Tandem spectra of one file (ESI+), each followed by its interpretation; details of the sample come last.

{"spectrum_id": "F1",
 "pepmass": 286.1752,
 "ms2": [[70.0701, 12], [71.0724, 6], [72.0447, 12, "C3H6NO+"], [74.0589, 6], [83.0848, 6, "C6H11+"], [84.0830, 100, "C5H10N+"], [86.0609, 6, "C4H8NO+"], [88.1158, 6], [95.0868, 12, "C7H11+ loss of C6H13N3O4"], [96.0856, 6], [97.0688, 6], [100.1133, 12, "C6H14N+ loss of C7H10N2O4"], [111.0445, 12, "C6H7O2+ loss of C7H17N3O2"], [114.0950, 19], [123.0917, 12, "C7H11N2+ loss of C6H13NO4"], [128.0757, 12], [143.0826, 82, "C6H11N2O2+ loss of C7H13NO2"], [144.1098, 25]]}
Interpretation: Best ion formula, uncertain: C13H24N3O4+. This spectrum alone may not be enough to confirm it. Estimated probability 0.56. It comes off at 454 s.

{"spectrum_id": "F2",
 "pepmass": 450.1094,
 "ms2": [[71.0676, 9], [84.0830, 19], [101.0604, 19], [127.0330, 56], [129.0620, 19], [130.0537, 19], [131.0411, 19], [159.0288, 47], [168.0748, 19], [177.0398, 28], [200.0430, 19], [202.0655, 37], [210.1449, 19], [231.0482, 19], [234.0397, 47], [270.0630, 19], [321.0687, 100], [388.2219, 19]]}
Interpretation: Candidate ion formulas, none certain: C21H21N3NaO5S+ (score 0.11, explains 89%). Precursor loses C5H7NO3 to 321.0687. By mass alone: 84.0830 C5H10N+. Often a marker: 84.0830 (lysine or pipecolate immonium); isomers are possible. It comes off at 454 s.

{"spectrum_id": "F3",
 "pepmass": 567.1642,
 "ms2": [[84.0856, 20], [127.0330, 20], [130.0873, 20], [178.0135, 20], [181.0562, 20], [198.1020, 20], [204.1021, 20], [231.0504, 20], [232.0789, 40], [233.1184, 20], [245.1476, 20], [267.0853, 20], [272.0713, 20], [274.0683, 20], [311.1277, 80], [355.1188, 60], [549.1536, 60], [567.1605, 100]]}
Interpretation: Candidate ion formulas, none certain: C24H29FN4O9P+ (score 0.16, explains 78%). It comes off at 454 s.

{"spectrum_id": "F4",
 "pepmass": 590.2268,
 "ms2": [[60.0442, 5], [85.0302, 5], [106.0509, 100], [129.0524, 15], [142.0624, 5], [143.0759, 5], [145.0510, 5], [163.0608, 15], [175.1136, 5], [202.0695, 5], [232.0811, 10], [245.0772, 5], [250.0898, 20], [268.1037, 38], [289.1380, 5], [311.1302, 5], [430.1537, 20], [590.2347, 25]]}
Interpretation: By mass alone: 106.0509 C3H8NO3+, 85.0302 C4H5O2+, 60.0442 C2H6NO+. It comes off at 454 s.

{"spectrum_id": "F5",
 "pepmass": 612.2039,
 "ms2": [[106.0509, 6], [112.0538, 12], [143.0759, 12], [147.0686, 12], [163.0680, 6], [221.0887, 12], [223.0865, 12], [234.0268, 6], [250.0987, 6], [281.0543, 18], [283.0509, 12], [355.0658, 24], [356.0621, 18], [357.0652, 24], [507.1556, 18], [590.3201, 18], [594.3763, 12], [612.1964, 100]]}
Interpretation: By mass alone: 106.0509 C3H8NO3+. It comes off at 454 s.

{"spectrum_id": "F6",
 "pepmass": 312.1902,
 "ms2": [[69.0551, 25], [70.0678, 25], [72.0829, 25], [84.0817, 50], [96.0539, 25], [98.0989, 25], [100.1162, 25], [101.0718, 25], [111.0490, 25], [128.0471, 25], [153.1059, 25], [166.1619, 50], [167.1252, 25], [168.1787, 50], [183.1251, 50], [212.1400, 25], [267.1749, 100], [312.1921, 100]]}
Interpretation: Best ion formula, uncertain: C15H26N3O4+. This spectrum alone may not be enough to confirm it. It comes off at 455 s.

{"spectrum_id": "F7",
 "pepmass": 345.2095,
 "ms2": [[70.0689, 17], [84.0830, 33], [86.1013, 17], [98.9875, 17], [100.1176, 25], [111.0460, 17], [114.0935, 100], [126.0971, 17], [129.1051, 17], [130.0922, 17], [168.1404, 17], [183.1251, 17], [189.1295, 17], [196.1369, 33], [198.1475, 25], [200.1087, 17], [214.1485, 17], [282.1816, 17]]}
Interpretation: By mass alone: 114.0935 C6H12NO+, 111.0460 C6H7O2+, 84.0830 C5H10N+. Often a marker: 84.0830 (lysine or pipecolate immonium); isomers are possible. It comes off at 455 s.

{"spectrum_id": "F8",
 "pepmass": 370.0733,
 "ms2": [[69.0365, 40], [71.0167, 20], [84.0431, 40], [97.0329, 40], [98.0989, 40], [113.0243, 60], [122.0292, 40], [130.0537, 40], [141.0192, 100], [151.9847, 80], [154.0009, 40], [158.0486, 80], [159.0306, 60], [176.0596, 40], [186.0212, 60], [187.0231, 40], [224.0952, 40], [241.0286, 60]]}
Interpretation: By mass alone: 113.0243 C5H5O3+. It comes off at 455 s.

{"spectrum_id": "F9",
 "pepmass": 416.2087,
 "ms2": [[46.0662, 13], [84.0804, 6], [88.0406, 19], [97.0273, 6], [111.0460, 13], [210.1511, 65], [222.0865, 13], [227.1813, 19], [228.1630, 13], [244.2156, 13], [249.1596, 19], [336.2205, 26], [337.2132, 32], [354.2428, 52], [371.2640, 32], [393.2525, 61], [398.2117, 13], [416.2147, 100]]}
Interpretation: By mass alone: 111.0460 C6H7O2+, 88.0406 C3H6NO2+, 84.0804 C5H10N+, 46.0662 C2H8N+. It comes off at 455 s.

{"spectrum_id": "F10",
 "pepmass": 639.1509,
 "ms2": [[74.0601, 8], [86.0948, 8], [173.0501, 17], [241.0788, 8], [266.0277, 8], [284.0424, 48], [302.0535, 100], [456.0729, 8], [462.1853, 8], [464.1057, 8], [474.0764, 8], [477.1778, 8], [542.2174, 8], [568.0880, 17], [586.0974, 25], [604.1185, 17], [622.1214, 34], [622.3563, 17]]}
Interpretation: Candidate ion formulas, none certain: C23H31N2O19+ (score 0.09, explains 69%). By mass alone: 74.0601 C3H8NO+. The spectrum may be mixed. It comes off at 455 s.

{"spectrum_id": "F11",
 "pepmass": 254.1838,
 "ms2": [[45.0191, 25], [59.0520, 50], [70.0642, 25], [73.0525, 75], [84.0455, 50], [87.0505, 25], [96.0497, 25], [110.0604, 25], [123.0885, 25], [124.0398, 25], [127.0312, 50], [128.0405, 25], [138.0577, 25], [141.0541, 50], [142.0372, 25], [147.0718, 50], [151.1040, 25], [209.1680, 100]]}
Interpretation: By mass alone: 70.0642 C4H8N+. Often a marker: 70.0642 (proline immonium); isomers are possible. It comes off at 456 s.

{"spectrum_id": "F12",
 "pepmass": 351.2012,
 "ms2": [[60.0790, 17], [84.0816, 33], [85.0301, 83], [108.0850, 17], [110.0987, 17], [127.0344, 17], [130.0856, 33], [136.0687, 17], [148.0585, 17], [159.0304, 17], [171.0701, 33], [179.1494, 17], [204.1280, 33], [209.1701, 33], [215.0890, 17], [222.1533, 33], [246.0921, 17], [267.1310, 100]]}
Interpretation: By mass alone: 110.0987 C7H12N+, 85.0301 C4H5O2+, 84.0816 C5H10N+. Often a marker: 85.0301 (the acylcarnitine marker), 84.0816 (lysine or pipecolate immonium); isomers are possible. It comes off at 456 s.

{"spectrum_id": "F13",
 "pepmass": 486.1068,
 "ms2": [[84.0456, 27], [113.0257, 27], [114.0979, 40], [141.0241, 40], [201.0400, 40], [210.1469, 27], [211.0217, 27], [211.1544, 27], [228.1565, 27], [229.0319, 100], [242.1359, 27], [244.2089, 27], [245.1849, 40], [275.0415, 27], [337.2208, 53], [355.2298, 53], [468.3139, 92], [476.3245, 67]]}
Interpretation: By mass alone: 113.0257 C5H5O3+, 84.0456 C4H6NO+. Often a marker: 84.0456 (glutamate or glutamine fragment); isomers are possible. The spectrum may be mixed. It comes off at 457 s.

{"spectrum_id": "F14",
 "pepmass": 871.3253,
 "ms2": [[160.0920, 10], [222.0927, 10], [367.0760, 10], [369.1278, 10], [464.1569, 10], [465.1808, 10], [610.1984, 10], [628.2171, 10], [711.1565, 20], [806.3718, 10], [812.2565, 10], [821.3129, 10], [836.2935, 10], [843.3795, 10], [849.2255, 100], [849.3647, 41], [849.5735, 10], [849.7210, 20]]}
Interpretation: Precursor loses H2O + NH3 to 836.2935, C3H9N to 812.2565. It comes off at 457 s.

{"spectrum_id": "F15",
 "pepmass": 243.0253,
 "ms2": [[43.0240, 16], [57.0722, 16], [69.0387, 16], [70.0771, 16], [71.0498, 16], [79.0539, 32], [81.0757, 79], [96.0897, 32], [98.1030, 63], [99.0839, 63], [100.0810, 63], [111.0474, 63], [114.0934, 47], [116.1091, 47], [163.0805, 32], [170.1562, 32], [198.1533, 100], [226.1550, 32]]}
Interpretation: Unassigned. The spectrum may be mixed. It comes off at 457 s.

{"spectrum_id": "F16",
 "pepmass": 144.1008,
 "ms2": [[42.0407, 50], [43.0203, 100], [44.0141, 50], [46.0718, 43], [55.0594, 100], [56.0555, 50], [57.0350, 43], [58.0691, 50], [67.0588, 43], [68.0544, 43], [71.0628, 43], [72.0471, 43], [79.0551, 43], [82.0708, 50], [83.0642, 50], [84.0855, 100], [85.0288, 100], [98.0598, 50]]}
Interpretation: Best ion formula, uncertain: C7H14NO2+. Much of the strong signal is not assigned to this ion. It comes off at 458 s.

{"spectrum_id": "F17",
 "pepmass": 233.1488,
 "ms2": [[42.0388, 1], [46.0651, 3], [55.0594, 1], [70.0771, 1], [72.0411, 1], [82.0695, 3], [84.0829, 100, "C5H10N+ loss of C5H11NO4"], [85.0508, 1], [86.0621, 3], [98.0640, 1], [100.0767, 3], [102.0588, 1], [111.0459, 1], [114.0919, 3], [127.0328, 4], [128.0708, 3], [144.1080, 10], [170.1561, 3]]}
Interpretation: Best ion formula, uncertain: C10H21N2O4+. Estimated probability 0.81. It comes off at 458 s.

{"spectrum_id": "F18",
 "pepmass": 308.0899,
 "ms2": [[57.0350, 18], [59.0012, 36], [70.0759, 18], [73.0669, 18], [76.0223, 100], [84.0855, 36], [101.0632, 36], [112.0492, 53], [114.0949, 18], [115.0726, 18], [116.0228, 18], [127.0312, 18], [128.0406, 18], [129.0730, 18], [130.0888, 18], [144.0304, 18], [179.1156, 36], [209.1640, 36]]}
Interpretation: By mass alone: 130.0888 C6H12NO2+, 73.0669 C4H9O+, 57.0350 C3H5O+. It comes off at 458 s.

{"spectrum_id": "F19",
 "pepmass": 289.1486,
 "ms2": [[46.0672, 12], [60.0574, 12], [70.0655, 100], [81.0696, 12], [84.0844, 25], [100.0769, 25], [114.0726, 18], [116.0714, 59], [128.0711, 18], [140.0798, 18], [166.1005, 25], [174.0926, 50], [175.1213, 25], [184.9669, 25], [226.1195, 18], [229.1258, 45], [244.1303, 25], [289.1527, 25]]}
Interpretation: Precursor loses CH3NO to 244.1303. By mass alone: 116.0714 C5H10NO2+, 70.0655 C4H8N+. Often a marker: 70.0655 (proline immonium); isomers are possible. It comes off at 460 s.

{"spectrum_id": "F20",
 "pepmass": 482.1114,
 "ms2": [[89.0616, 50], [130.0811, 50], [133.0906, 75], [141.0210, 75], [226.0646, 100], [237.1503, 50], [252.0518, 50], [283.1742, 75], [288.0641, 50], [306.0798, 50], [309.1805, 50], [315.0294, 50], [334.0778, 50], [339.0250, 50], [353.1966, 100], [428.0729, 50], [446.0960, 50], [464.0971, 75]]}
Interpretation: Precursor loses 2 H2O to 446.0960. By mass alone: 89.0616 C4H9O2+. Often a marker: 89.0616 (polyethylene glycol unit); isomers are possible. It comes off at 460 s.

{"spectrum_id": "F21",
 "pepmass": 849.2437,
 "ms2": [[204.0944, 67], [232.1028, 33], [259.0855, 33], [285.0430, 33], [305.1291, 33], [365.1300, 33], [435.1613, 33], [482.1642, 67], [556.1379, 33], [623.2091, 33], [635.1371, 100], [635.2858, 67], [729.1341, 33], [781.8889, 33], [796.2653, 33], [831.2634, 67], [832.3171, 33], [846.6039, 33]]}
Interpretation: Best ion formula, uncertain: C30H50NaO26+. This ion alone may not settle the call. It comes off at 460 s.

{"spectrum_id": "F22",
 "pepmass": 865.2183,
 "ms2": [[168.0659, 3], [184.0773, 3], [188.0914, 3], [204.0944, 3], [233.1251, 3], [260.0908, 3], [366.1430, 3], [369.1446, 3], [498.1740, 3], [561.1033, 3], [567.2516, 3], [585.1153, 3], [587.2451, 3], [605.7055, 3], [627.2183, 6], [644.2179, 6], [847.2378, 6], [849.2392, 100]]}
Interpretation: Best ion formula, uncertain: C30H50KO26+. This ion alone may not settle the call. Much of the strong signal is not assigned to this ion. The spectrum may be mixed. It comes off at 460 s.

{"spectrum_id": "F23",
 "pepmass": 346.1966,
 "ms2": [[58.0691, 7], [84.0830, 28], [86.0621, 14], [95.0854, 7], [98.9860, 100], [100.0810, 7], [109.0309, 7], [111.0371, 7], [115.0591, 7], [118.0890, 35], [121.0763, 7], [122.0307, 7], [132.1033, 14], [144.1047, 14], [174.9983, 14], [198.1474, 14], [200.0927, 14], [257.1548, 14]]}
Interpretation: By mass alone: 86.0621 C4H8NO+, 84.0830 C5H10N+. Often a marker: 84.0830 (lysine or pipecolate immonium); isomers are possible. It comes off at 461 s.

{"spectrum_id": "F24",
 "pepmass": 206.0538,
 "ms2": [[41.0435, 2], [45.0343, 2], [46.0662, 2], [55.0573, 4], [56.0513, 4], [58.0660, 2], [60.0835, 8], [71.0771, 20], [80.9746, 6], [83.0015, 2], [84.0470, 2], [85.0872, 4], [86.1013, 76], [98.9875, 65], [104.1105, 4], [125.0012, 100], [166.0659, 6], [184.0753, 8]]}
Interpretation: [M+Na]+ of C5H14NO4P; best candidate, uncertain: Phosphocholine, C[N+](C)(C)CCOP(=O)([O-])O. It comes off at 462 s.

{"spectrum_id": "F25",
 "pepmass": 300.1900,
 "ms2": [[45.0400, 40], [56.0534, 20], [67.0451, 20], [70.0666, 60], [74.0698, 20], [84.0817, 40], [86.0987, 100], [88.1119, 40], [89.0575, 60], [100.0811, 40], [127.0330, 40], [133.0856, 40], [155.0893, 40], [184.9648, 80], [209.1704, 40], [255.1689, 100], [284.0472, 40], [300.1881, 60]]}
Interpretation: By mass alone: 88.1119 C5H14N+, 86.0987 C5H12N+, 84.0817 C5H10N+, 70.0666 C4H8N+. Often a marker: 86.0987 (leucine or isoleucine immonium), 84.0817 (lysine or pipecolate immonium), 70.0666 (proline immonium); isomers are possible. It comes off at 462 s.

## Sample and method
Sample origin: Haliotis discus hannai
Acquired on: ABI Sciex 5600 TripleTOF
Sample metadata: material: hepatopancreas; acclimation: 30 °C for 62 days; treatment: 31 °C acute heat for 3 hours; method: positive ion mode, HILIC; heat exposure: group H exposure to 31°C for 3hours; chromatography: HILIC; Acquity UPLC BEH Amide (100 x 2.1mm, 1.7µm)
Title: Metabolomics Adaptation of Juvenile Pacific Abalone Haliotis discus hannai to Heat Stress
